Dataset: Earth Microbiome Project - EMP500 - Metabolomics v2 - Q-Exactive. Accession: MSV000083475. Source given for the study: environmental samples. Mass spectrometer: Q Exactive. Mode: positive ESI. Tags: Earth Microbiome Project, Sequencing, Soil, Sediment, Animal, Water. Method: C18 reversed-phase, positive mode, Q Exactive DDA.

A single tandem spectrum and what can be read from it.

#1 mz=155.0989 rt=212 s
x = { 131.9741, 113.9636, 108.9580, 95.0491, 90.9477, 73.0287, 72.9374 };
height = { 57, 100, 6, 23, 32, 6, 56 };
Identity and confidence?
Formula: undetermined. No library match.
